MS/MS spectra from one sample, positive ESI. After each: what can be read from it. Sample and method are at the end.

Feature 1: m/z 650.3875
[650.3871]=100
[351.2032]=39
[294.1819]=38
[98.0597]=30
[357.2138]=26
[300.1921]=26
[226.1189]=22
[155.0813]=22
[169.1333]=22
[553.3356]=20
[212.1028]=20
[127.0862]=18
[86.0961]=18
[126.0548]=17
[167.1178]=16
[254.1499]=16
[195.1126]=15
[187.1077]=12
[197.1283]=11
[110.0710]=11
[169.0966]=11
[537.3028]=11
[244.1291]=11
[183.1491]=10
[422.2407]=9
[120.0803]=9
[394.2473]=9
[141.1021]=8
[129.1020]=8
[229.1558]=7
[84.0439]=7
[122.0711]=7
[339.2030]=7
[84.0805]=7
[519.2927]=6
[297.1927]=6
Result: Best ion formula, uncertain: C31H52N7O8+. Observed at 4.1 min.
Assigned peaks: 650.3871 C31H52N7O8+ (precursor) | 553.3356 C26H45N6O7+ loss of C5H7NO | 537.3028 C25H41N6O7+ | 422.2407 C20H32N5O5+ | 357.2138 C16H29N4O5+ | 297.1927 C14H25N4O3+ | 294.1819 C15H24N3O3+ | 254.1499 C12H20N3O3+ | 244.1291 C10H18N3O4+ | 229.1558 C11H21N2O3+ | 226.1189 C10H16N3O3+ | 212.1028 C9H14N3O3+ | 197.1283 C10H17N2O2+ | 195.1126 C10H15N2O2+ | 187.1077 C8H15N2O3+ | 183.1491 C10H19N2O+ | 169.1333 C9H17N2O+ | 169.0966 C8H13N2O2+ | 167.1178 C9H15N2O+ | 155.0813 C7H11N2O2+ | 141.1021 C7H13N2O+ | 129.1020 C6H13N2O+ | 127.0862 C6H11N2O+ | 126.0548 C6H8NO2+ | 122.0711 C6H8N3+ | 120.0803 C8H10N+ | 110.0710 C5H8N3+ | 98.0597 C5H8NO+ | 86.0961 C5H12N+ | 84.0805 C5H10N+ | 84.0439 C4H6NO+

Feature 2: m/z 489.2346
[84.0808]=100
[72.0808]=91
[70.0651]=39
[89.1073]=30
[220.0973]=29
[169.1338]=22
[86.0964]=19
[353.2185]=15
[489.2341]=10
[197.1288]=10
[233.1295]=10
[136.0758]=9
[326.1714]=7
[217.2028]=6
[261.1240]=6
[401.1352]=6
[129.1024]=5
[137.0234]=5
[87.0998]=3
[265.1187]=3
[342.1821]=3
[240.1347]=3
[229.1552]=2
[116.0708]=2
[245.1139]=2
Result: Tentatively Cepaciachelin, NCCCCNC(=O)C(CCCCNC(=O)c1cccc(O)c1O)NC(=O)c1cccc(O)c1O (C24H32N4O7, [M+H]+). Class: Benzene and substituted derivatives. A better scan would help confirm this. Observed at 4.1 min.
Assigned peaks: 489.2341 C24H33N4O7+ (precursor) | 401.1352 C20H21N2O7+ loss of C4H12N2 | 353.2185 C17H29N4O4+ | 326.1714 C15H24N3O5+ | 261.1240 C14H17N2O3+ | 233.1295 C13H17N2O2+ | 220.0973 C12H14NO3+ | 217.2028 C10H25N4O+ | 197.1288 C10H17N2O2+ | 169.1338 C9H17N2O+ | 137.0234 C7H5O3+ | 136.0758 C8H10NO+ | 129.1024 C6H13N2O+ | 89.1073 C4H13N2+ | 86.0964 C5H12N+ | 84.0808 C5H10N+ | 72.0808 C4H10N+ | 70.0651 C4H8N+
Candidates for C24H32N4O7 [M+H]+, with the chance of each: Cepaciachelin, NCCCCNC(=O)C(CCCCNC(=O)c1cccc(O)c1O)NC(=O)c1cccc(O)c1O, p=67% | not listed, p=33%

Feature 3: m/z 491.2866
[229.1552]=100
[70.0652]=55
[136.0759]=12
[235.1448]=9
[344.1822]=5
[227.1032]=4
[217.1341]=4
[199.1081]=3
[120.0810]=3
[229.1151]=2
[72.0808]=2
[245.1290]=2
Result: C25H39N4O6+; most likely C25H38N4O6 as [M+H]+. No structure assigned. Observed at 4.1 min.
Assigned peaks: 344.1822 C15H26N3O6+ | 235.1448 C13H19N2O2+ | 229.1552 C11H21N2O3+ | 227.1032 C10H15N2O4+ | 136.0759 C8H10NO+ | 70.0652 C4H8N+
Candidates for C25H38N4O6 [M+H]+, with the chance of each: tyrosyl-l-valyl-l-prolyl-l-leucine, CC(C)CC(NC(=O)C1CCCN1C(=O)C(NC(=O)C(N)Cc1ccc(O)cc1)C(C)C)C(=O)O, p=18% | CCC(C)C(NC(=O)C1CCCN1C(=O)C(NC(=O)C(N)Cc1ccc(O)cc1)C(C)C)C(=O)O (in silico), p=3% | not listed, p=79%

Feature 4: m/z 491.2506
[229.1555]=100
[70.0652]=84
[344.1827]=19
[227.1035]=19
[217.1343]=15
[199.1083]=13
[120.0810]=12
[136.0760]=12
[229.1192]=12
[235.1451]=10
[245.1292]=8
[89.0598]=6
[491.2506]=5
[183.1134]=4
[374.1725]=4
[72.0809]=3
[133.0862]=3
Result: C24H35N4O7+; most likely C24H34N4O7 as [M+H]+. No structure assigned. Class: Polypeptides. A better scan would help confirm this. Observed at 4.1 min.
Assigned peaks: 491.2506 C24H35N4O7+ (precursor) | 344.1827 C15H26N3O6+ | 245.1292 C14H17N2O2+ | 235.1451 C13H19N2O2+ | 229.1555 C11H21N2O3+ | 229.1192 C10H17N2O4+ | 227.1035 C10H15N2O4+ | 217.1343 C13H17N2O+ | 199.1083 C9H15N2O3+ | 183.1134 C9H15N2O2+ | 136.0760 C8H10NO+ | 120.0810 C8H10N+ | 70.0652 C4H8N+
Candidates for C24H34N4O7 [M+H]+, with the chance of each: CC(C)C(NC(=O)C(CCC(=O)O)NC(=O)C1CCCN1C(=O)C(N)Cc1ccccc1)C(=O)O (in silico), p=20% | not listed, p=80%

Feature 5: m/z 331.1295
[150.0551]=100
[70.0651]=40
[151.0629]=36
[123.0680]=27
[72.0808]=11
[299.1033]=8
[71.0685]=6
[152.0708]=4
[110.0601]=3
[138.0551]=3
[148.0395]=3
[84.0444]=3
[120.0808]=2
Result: Formula candidates: C17H19N2O5+ (score 0.79, explains 89%). Top candidate: [M+H]+ of C17H18N2O5. If C17H19N2O5+: peaks explained: 299.1033 C16H15N2O4+, 152.0708 C8H10NO2+, 150.0551 C8H8NO2+, 72.0808 C4H10N+, 70.0651 C4H8N+. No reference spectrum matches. Observed at 4.0 min.

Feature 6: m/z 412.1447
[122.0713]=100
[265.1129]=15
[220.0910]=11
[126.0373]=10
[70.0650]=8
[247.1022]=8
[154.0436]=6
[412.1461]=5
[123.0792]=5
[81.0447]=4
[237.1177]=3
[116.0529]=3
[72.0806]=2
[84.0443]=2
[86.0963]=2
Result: Formula candidates: C20H22N5O3S+ (score 0.58, explains 97%). Top candidate: [M+H]+ of C20H21N5O3S. If C20H22N5O3S+: fragments: 220.0910 C11H14N3S+, 154.0436 C6H8N3S+, 126.0373 C6H8NS+, 122.0713 C6H8N3+, 81.0447 C4H5N2+, 70.0650 C4H8N+. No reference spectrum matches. Observed at 4.1 min.

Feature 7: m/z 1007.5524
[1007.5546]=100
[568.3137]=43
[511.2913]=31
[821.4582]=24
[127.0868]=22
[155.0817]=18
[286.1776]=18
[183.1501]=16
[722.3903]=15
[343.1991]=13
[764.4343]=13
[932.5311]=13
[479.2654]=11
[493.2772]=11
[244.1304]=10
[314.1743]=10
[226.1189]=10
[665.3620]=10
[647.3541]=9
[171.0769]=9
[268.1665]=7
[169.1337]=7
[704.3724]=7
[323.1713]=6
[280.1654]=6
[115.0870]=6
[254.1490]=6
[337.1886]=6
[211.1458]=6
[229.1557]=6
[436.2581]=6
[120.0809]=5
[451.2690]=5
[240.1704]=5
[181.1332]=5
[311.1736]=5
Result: Low-mass fragments fit 169.1337 C9H17N2O+, 155.0817 C7H11N2O2+, 127.0868 C6H11N2O+, 120.0809 C8H10N+, 115.0870 C5H11N2O+. No formula scored well. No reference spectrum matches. Observed at 4.1 min.

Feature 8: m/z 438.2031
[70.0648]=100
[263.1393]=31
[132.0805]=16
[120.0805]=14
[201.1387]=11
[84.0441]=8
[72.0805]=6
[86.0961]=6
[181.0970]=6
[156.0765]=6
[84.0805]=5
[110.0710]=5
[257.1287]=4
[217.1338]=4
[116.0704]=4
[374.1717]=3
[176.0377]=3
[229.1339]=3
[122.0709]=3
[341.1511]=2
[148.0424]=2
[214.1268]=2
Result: Best ion formula, uncertain: C24H28N3O5+. Observed at 4.1 min.
Assigned peaks: 263.1393 C14H19N2O3+ | 257.1287 C15H17N2O2+ | 217.1338 C13H17N2O+ | 201.1387 C13H17N2+ | 181.0970 C9H13N2O2+ | 156.0765 C6H10N3O2+ | 132.0805 C9H10N+ | 120.0805 C8H10N+ | 110.0710 C5H8N3+ | 86.0961 C5H12N+ | 84.0805 C5H10N+ | 84.0441 C4H6NO+ | 72.0805 C4H10N+ | 70.0648 C4H8N+

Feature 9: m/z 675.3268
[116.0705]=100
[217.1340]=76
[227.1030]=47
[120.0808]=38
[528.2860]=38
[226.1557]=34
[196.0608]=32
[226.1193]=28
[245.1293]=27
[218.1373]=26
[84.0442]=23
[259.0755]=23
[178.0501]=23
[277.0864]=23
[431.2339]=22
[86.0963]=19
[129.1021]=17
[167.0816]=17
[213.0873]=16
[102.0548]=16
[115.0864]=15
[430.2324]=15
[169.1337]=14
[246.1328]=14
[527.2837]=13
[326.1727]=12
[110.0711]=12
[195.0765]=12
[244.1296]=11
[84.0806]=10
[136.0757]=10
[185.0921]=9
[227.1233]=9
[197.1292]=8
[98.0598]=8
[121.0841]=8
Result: Low-mass fragments fit 169.1337 C9H17N2O+, 167.0816 C8H11N2O2+, 136.0757 C8H10NO+, 129.1021 C6H13N2O+, 120.0808 C8H10N+, 116.0705 C5H10NO2+, 115.0864 C5H11N2O+, 110.0711 C5H8N3+, 102.0548 C4H8NO2+, 86.0963 C5H12N+, 84.0806 C5H10N+, 84.0442 C4H6NO+. No formula scored well. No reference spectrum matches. Observed at 4.1 min.

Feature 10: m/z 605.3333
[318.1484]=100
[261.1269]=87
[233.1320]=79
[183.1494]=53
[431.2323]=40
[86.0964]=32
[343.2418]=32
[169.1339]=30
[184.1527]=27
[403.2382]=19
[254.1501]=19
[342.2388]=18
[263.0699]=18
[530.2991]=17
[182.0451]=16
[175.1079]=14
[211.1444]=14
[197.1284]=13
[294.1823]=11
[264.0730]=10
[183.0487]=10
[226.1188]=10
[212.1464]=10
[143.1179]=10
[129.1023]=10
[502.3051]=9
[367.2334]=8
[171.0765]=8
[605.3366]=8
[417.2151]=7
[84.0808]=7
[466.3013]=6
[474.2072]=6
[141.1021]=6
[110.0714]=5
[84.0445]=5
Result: Neutral losses: C2H5NO2 to 530.2991. Low-mass fragments fit 171.0765 C7H11N2O3+, 169.1339 C9H17N2O+, 143.1179 C7H15N2O+, 129.1023 C6H13N2O+, 86.0964 C5H12N+, 84.0808 C5H10N+, 84.0445 C4H6NO+. No formula scored well. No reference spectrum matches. Observed at 4.1 min.

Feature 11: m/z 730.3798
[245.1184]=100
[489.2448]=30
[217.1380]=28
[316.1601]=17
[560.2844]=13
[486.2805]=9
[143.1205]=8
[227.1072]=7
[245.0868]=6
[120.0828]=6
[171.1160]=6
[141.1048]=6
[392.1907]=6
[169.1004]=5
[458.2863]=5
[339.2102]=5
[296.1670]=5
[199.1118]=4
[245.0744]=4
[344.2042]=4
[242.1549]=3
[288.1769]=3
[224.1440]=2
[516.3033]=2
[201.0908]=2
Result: Best ion formula, uncertain: C35H52N7O10+. Another ion of the same compound would help confirm this. Observed at 4.1 min.
Assigned peaks: 339.2102 C26H27+ | 296.1670 C8H22N7O5+ | 245.1184 C15H17O3+ | 227.1072 C15H15O2+ | 171.1160 C13H15+ | 169.1004 C13H13+

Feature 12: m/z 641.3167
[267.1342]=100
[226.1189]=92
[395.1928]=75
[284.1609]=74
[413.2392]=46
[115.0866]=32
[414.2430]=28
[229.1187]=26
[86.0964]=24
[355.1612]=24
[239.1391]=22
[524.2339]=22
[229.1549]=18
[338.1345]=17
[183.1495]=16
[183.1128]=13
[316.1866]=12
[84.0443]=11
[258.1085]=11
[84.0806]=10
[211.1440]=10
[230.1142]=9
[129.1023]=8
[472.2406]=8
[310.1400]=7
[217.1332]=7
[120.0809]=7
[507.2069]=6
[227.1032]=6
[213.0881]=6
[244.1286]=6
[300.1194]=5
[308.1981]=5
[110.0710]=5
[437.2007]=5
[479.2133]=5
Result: Low-mass fragments fit 129.1023 C6H13N2O+, 120.0809 C8H10N+, 115.0866 C5H11N2O+, 110.0710 C5H8N3+, 86.0964 C5H12N+, 84.0806 C5H10N+, 84.0443 C4H6NO+. No formula scored well. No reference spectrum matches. Observed at 4.1 min.

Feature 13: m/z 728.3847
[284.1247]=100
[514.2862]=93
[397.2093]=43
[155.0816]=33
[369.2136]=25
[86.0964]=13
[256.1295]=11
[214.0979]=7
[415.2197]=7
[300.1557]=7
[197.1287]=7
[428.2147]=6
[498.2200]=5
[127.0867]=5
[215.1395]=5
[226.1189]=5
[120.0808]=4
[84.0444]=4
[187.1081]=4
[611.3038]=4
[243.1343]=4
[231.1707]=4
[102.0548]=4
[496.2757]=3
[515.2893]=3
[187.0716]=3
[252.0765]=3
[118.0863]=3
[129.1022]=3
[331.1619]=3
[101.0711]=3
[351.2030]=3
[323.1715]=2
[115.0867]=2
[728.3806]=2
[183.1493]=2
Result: Best ion formula, uncertain: C32H54N7O12+. Another ion of the same compound would help confirm this. Observed at 4.1 min.
Assigned peaks: 728.3806 C32H54N7O12+ (precursor) | 498.2200 C21H32N5O9+ | 415.2197 C18H31N4O7+ | 397.2093 C18H29N4O6+ | 226.1189 C10H16N3O3+ | 215.1395 C10H19N2O3+ | 214.0979 C12H12N3O+ | 197.1287 C10H17N2O2+ | 187.1081 C8H15N2O3+ | 155.0816 C7H11N2O2+ | 127.0867 C6H11N2O+ | 120.0808 C8H10N+ | 86.0964 C5H12N+ | 84.0444 C4H6NO+

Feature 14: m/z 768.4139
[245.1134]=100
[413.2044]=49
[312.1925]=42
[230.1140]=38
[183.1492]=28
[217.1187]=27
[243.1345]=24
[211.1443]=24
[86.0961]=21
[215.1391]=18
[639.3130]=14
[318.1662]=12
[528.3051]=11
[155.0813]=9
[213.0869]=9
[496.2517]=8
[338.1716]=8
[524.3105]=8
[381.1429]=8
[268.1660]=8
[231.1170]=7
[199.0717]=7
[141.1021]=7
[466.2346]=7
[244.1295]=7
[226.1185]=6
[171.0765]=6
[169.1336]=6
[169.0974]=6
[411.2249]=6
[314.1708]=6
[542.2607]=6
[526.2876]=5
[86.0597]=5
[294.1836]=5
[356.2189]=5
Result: Best ion formula, uncertain: C35H58N7O12+. A better scan would help confirm this. Observed at 4.0 min.
Assigned peaks: 542.2607 C26H40NO11+ | 466.2346 C14H36N5O12+ | 411.2249 C19H31N4O6+ | 268.1660 C13H22N3O3+ | 226.1185 C10H16N3O3+ | 215.1391 C10H19N2O3+ | 213.0869 C9H13N2O4+ | 211.1443 C11H19N2O2+ | 183.1492 C10H19N2O+ | 171.0765 C7H11N2O3+ | 169.1336 C9H17N2O+ | 169.0974 C8H13N2O2+ | 155.0813 C7H11N2O2+ | 141.1021 C7H13N2O+ | 86.0961 C5H12N+ | 86.0597 C4H8NO+

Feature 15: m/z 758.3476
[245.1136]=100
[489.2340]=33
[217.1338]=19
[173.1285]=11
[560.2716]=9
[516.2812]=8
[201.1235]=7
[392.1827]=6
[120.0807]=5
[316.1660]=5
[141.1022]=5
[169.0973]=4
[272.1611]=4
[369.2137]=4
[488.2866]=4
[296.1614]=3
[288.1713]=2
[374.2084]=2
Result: C34H48N9O11+; most likely C34H47N9O11 as [M+H]+. No structure assigned. Class: Polypeptides. A better scan would help confirm this. Observed at 4.1 min.
Assigned peaks: 316.1660 C17H22N3O3+ | 217.1338 C13H17N2O+ | 201.1235 C9H17N2O3+ | 173.1285 C8H17N2O2+ | 169.0973 C8H13N2O2+ | 141.1022 C7H13N2O+ | 120.0807 C8H10N+
Candidates for C34H47N9O11 [M+H]+, with the chance of each: CC(C)C(NC(=O)C(CCC(N)=O)NC(=O)C(CC(=O)O)NC(=O)C(Cc1c[nH]c2ccccc12)NC(=O)C1CCCN1C(=O)C(N)CC(N)=O)C(=O)O (in silico), p=18% | not listed, p=82%

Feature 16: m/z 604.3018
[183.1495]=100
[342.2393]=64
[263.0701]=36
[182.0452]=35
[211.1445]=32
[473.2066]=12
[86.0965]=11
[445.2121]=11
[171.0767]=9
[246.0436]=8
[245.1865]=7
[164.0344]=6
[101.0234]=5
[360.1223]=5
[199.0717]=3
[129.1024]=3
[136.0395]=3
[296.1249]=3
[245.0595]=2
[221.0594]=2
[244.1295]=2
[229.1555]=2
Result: Low-mass fragments fit 171.0767 C7H11N2O3+, 86.0965 C5H12N+. No formula scored well. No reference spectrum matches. Observed at 4.1 min.

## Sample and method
Sample origin: Escherichia coli
MS platform: Orbitrap ID-X
Method: Orbitrap ID-X LC-MS/MS
Extract: XAD resin
Dataset: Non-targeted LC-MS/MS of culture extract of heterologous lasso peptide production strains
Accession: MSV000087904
